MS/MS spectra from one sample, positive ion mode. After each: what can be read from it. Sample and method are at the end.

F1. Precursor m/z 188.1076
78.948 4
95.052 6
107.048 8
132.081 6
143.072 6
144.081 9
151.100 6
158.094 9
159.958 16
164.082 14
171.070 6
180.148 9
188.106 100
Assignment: Tentative composition C12H14NO+. It comes off at 128 s.

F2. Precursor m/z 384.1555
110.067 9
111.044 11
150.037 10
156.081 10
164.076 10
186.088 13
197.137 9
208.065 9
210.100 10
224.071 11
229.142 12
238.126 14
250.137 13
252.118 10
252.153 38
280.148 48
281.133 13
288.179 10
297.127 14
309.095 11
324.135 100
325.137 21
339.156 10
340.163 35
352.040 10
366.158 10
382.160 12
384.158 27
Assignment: Tentative composition C20H22N3O5+. It comes off at 133 s.

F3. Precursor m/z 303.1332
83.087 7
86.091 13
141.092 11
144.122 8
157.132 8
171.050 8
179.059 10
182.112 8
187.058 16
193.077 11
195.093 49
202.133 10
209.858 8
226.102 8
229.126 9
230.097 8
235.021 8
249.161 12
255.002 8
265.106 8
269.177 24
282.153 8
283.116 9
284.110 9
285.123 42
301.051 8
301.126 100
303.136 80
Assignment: Precursor loses H2O to 285.123. It comes off at 139 s.

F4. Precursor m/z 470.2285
89.058 6
119.089 2
124.077 4
131.074 3
133.088 4
146.094 5
156.075 3
164.071 3
168.107 3
170.063 4
180.101 9
197.107 4
199.125 3
213.102 5 C13H13N2O+
215.130 9
216.129 3
227.118 3
282.095 2
282.116 3
284.131 5
285.121 7
299.138 4 C17H19N2O3+
317.152 4
345.075 4
345.145 100 C18H21N2O5+
346.151 14
468.168 4
470.228 21 precursor
Assignment: Tentative composition C25H32N3O6+. This ion alone may not settle the call. (p = 0.65). It comes off at 222 s.

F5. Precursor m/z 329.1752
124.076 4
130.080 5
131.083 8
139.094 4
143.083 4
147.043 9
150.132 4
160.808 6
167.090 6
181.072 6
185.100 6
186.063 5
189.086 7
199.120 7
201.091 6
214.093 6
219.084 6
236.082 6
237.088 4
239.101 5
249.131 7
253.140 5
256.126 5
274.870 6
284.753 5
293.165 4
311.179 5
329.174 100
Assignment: Tentative composition C20H25O4+. It comes off at 225 s.

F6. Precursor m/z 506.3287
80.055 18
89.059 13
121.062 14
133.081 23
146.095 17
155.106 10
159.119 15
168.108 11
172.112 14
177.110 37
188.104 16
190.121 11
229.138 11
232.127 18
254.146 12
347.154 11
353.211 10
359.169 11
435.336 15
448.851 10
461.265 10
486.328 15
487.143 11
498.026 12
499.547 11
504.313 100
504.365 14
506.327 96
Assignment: Fragments with one fitting formula: 172.112 C12H14N+, 89.059 C4H9O2+. It comes off at 236 s.

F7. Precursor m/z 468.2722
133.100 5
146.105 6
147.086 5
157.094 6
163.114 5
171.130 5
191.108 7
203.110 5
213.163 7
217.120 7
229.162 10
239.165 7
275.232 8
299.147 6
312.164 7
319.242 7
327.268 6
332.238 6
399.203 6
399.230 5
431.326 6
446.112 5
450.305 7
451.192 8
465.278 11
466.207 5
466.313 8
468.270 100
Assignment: Tentative composition C26H39NNaO5+. This ion alone may not settle the call. It comes off at 269 s.

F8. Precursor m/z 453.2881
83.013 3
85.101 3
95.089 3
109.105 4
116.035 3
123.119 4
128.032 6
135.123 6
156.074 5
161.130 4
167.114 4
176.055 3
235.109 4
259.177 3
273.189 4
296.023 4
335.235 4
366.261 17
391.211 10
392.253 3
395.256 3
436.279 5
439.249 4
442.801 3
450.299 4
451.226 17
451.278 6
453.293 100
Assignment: Fragments with one fitting formula: 116.035 C4H6NO3+, 85.101 C6H13+, 83.013 C4H3O2+. It comes off at 350 s.

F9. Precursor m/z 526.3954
89.060 3
133.086 3
227.201 100 C14H27O2+
228.204 16
509.370 16 C26H53O9+ loss of NH3
510.373 4
526.395 16 precursor
Assignment: Tentatively CCCCCCCCCCCC(=O)OCCOCCOCCOCCOCCOCCOCCO or a related isomer (C26H52O9, [M+NH4]+). Likely class: Fatty Acyls. (p = 0.52). It comes off at 373 s.
Chance of each structure for C26H52O9 [M+NH4]+: 0.43 CCCCCCCCCCCC(=O)OCCOCCOCCOCCOCCOCCOCCO; 0.57 not listed

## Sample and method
Sample origin: Homo sapiens
Mass spectrometer: maXis
Study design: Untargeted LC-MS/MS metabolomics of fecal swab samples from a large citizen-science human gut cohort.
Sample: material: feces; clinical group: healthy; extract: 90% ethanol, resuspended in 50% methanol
Project: AmericanGut3K dataset
Repository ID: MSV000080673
